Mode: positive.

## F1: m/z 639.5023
• 639.5019:999 <precursor>
• 177.1111:370
• 133.0853:353
• 415.2504:200 <C18H39O10+>
• 357.3387:159
• 313.3091:131 <C20H41O2+>
• 358.3361:102
• 337.1021:90
• 269.2803:88 <C18H37O+>
• 239.1472:80 <C10H23O6+>
• 636.4404:76
• 241.1621:72
• 314.3165:72
• 219.1267:69
Interpretation: Ion formula probably C34H71O10+. RT 7.9 min.
Chance of each structure for C34H70O10 [M+H]+: CCCCCCCCCCCCCCCCOCCOCCOCCOCCOCCOCCOCCOCCOCCO 0.29 | CC(C)(C)OCCCCCCCCCCCCCCOCCOCCOCCOCCOCCOCCOCCOCCO 0.04 | not listed 0.67

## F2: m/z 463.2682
• 383.3116:999 <C21H44NaO4+ (SO3 lost)>
• 384.3149:241
• 463.2672:133 <precursor>
• 421.3602:76
• 343.3314:66
• 363.3311:60
• 385.3326:51
• 285.2782:50 <C18H37O2+>
• 446.3672:50
• 195.1054:46 <C8H19O3S+>
• 361.3295:46
• 257.1826:44
• 96.0884:42
• 151.0991:42
Interpretation: Ion formula probably C21H44NaO7S+. RT 7.9 min.
Chance of each structure for C21H44O7S [M+Na]+: 2-[2-(2-pentadecoxyethoxy)ethoxy]ethyl hydrogen sulfate, CCCCCCCCCCCCCCCOCCOCCOCCOS(=O)(=O)O 0.38 | not listed 0.62

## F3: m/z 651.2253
• 337.1031:999
• 338.1089:330
• 366.1367:118
• 195.1055:101
• 135.0836:94
• 155.0885:94
• 161.0650:91
• 169.0851:91 <C9H13O3+>
• 172.1130:91
• 384.0479:91
• 409.2474:91
• 350.9735:87
• 415.2540:87
• 207.0664:84 <C11H11O4+>
Interpretation: [2M+Na]+ of C18H18O5; best candidate, uncertain: Diethylene glycol dibenzoate, O=C(OCCOCCOC(=O)c1ccccc1)c1ccccc1. This ion alone may not settle the call. RT 3.6 min.

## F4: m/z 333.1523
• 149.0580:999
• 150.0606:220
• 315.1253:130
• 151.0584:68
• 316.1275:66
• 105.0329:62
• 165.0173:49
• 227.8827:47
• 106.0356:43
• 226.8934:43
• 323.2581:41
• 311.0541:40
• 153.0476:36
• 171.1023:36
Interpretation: [M+NH4]+ of C18H18O5; best candidate, uncertain: Diethylene glycol dibenzoate, O=C(OCCOCCOC(=O)c1ccccc1)c1ccccc1. What was isolated is the M+1 isotope of that ion. RT 1.2 min.

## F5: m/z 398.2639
• 300.2896:999 <C18H38NO2+ (H3PO4 lost)>
• 398.2657:552 <precursor>
• 301.2900:215
• 337.1048:155
• 193.1215:148 <C12H17O2+>
• 140.0094:114 <C2H7NO4P+>
• 136.9330:91
• 195.8616:84
• 156.0184:81
• 341.2239:81
• 195.1333:77
• 230.1484:77
• 312.1317:74
• 328.1704:74
Interpretation: Probably SPBP 18:0;O3, C18H40NO6P, as [M+H]+. RT 5.1 min.

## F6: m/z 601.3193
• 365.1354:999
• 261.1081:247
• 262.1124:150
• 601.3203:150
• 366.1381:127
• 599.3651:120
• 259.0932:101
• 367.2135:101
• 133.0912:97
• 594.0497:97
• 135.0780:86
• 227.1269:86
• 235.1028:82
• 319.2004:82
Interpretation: Ion formula probably C30H49O12+. A better scan would help confirm this. Much of the strong signal is not assigned to this ion. RT 6.2 min.

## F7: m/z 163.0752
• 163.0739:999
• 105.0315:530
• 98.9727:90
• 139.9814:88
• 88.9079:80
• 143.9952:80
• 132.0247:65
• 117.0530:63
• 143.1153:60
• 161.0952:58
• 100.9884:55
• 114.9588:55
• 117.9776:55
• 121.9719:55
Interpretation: Ion formula probably C10H11O2+. A better scan would help confirm this. RT 1.5 min.

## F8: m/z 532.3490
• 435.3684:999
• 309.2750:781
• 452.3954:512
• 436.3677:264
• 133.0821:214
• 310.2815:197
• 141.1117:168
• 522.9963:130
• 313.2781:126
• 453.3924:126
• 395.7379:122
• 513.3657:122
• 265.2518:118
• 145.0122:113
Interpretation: Ion formula probably C24H54NO9S+. A better scan would help confirm this. RT 7.5 min.

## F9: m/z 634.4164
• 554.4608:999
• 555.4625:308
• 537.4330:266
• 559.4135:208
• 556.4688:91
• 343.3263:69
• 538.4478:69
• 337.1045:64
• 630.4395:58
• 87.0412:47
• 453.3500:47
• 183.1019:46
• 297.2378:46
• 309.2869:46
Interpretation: Ion formula probably C29H64NO11S+. A better scan would help confirm this. RT 8.3 min.

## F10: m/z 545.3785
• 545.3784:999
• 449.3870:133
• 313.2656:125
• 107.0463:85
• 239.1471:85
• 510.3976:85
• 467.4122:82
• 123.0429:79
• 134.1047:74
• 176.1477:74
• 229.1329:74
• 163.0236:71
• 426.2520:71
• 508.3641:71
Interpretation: Ion formula C28H58KO7+; adduct and structure open. This ion alone may not settle the call. RT 8.0 min.

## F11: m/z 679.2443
• 337.1030:999
• 365.1341:940
• 366.1377:571
• 338.1109:182
• 125.0935:155
• 195.0998:123
• 299.1261:114
• 127.0781:94
• 677.3788:91
• 676.2748:85
• 346.0221:82
• 316.1840:79
• 131.0862:76 <C10H11+>
• 326.6953:76
Interpretation: Ion formula probably C35H35N8O5S+. RT 4.8 min.
Chance of each structure for C35H34N8O5S [M+H]+: [C-]#[N+]C(=Cc1cc2c(s1)-c1ccc(N(C)CCOC(=O)NCc3ccc(COc4nc(N)nc5nc[nH]c45)cc3)cc1C2(C)C)C(=O)OC 0.29 | COC(=O)C(C#N)=Cc1cc2c(s1)-c1ccc(N(C)CCOC(=O)NCc3ccc(COc4nc(N)nc5nc[nH]c45)cc3)cc1C2(C)C 0.08 | not listed 0.63

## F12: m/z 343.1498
• 163.0749:999 <C10H11O2+>
• 105.0331:455 <C7H5O+>
• 164.0768:242
• 309.2002:144
• 106.0333:111
• 169.0721:98
• 142.0492:92
• 207.1406:88
• 165.0858:82
• 305.1564:82
• 341.2457:79
• 171.0945:75
• 199.1444:75
• 254.1358:75
Interpretation: Tentatively Di(propylene glycol) dibenzoate, CC(COCC(C)OC(=O)c1ccccc1)OC(=O)c1ccccc1 or a related isomer (C20H22O5, [M+H]+). A better scan would help confirm this. RT 5.0 min.
Chance of each structure for C20H22O5 [M+H]+: Di(propylene glycol) dibenzoate, CC(COCC(C)OC(=O)c1ccccc1)OC(=O)c1ccccc1 0.35 | 3-(3-benzoyloxypropoxy)propyl benzoate, O=C(OCCCOCCCOC(=O)c1ccccc1)c1ccccc1 0.07 | 2-(2-benzoyloxypropoxy)propyl benzoate, CC(COC(=O)c1ccccc1)OCC(C)OC(=O)c1ccccc1 0.07 | not listed 0.51

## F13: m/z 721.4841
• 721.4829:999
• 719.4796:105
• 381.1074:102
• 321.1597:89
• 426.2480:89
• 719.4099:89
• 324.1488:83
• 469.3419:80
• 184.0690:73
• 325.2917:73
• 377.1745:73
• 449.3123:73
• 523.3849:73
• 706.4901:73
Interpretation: Ion formula C36H74KO11+; adduct and structure open. This ion alone may not settle the call. RT 7.9 min.

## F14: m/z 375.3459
• 151.0957:999 <C6H15O4+>
• 133.0850:315
• 375.3473:170 <precursor>
• 107.0698:113 <C4H11O3+>
• 113.1302:90 <C8H17+>
• 141.1659:59
• 269.2829:58 <C18H37O+>
• 152.0979:56
• 169.1924:51 <C12H25+>
• 139.1472:46 <C10H19+>
• 313.3042:46
• 172.1101:44
• 111.1152:42 <C8H15+>
• 155.1800:39
Interpretation: Tentatively 2-[2-(2-hexadecoxyethoxy)ethoxy]ethanol, CCCCCCCCCCCCCCCCOCCOCCOCCO or a related isomer (C22H46O4, [M+H]+). Likely class: Organooxygen compounds. RT 8.1 min.
Chance of each structure for C22H46O4 [M+H]+: 2-[2-(2-hexadecoxyethoxy)ethoxy]ethanol, CCCCCCCCCCCCCCCCOCCOCCOCCO 0.51 | 2-[2-[2-(2-hexyldecoxy)ethoxy]ethoxy]ethanol, CCCCCCCCC(CCCCCC)COCCOCCOCCO 0.05 | not listed 0.44

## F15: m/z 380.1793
• 248.1368:999 <C13H18N3O2+>
• 150.0657:285 <C7H8N3O+>
• 249.1438:278 <C10H21N2O5+>
• 380.1747:94
• 149.0571:84
• 121.0650:68 <C8H9O+>
• 251.0393:68
• 361.0337:68
• 217.0920:65
• 323.1938:65
• 198.1133:63
• 171.1074:60
• 189.1112:60 <C9H17O4+>
• 305.1356:60 <C17H21O5+ (CH5N3O lost)>
Interpretation: Likely formula C18H25N3O6 ([M+H]+, ion C18H26N3O6+). A better scan would help confirm this. RT 3.0 min.
Chance of each structure for C18H25N3O6 [M+H]+: CCCCCC(=O)Cc1cnc2ccn(C3OC(CO)C(O)C3O)c(=O)n12 0.33 | not listed 0.67

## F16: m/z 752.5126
• 752.5137:999 <precursor>
• 735.4987:163
• 233.1880:145 <C16H25O+>
• 484.7437:110
• 107.0484:103 <C7H7O+>
• 365.1402:95
• 133.0864:83 <C6H13O3+>
• 736.4838:73 <C37H70NO13+ (CH4 lost)>
• 121.0668:70
• 147.0796:70 <C10H11O+>
• 213.1205:70
• 129.0693:68 <C10H9+>
• 180.0852:68 <C6H14NO5+>
• 144.0967:63
Interpretation: Ion formula probably C38H74NO13+. The call may need more than this one scan. RT 6.0 min.

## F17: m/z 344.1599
• 163.0746:999 <C10H11O2+>
• 105.0327:661 <C7H5O+>
• 164.0786:219
• 182.0507:147
• 140.0447:124 <C5H6N3O2+>
• 199.0617:107
• 325.0892:98
• 181.0488:95 <C9H9O4+>
• 293.1866:84
• 183.1047:81
• 337.2105:75
• 287.0776:72
• 176.9958:69
• 167.1054:66 <C10H15O2+>
Interpretation: Ion formula probably C18H22N3O4+. RT 2.5 min.

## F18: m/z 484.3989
• 466.3857:999 <C28H52NO4+ (H2O lost)>
• 436.3784:341 <C27H50NO3+ (CH4O2 lost)>
• 112.0842:270
• 448.3730:229 <C28H50NO3+ (2 H2O lost)>
• 126.0899:171 <C7H12NO+>
• 138.0916:158 <C8H12NO+>
• 467.3913:158
• 449.3817:146
• 482.2556:137
• 481.2774:129
• 111.0448:121 <C6H7O2+>
• 195.1359:112 <C12H19O2+>
• 108.0794:108 <C7H10N+>
• 293.2886:104
Interpretation: Ion formula probably C28H54NO5+. RT 7.5 min.

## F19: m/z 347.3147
• 151.0962:999 <C6H15O4+>
• 133.0851:507
• 134.0909:98
• 156.1797:94
• 291.1476:90
• 107.0690:87 <C4H11O3+>
• 333.2863:87
• 103.0567:80
• 141.1611:80 <C10H21+>
• 164.0814:80
• 286.2831:80
• 107.0382:76
• 152.0971:72
• 264.1465:72
Interpretation: Ion formula probably C20H43O4+. This ion alone may not settle the call. RT 7.4 min.

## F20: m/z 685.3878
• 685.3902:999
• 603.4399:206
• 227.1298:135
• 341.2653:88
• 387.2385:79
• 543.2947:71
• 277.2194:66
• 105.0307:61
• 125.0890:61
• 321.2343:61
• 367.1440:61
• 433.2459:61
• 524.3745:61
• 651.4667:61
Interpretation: Ion formula probably C37H58NaO10+. This ion alone may not settle the call. RT 8.4 min.

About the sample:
Organism: Homo sapiens
Instrument: maXis
Material: skin swab
Dataset: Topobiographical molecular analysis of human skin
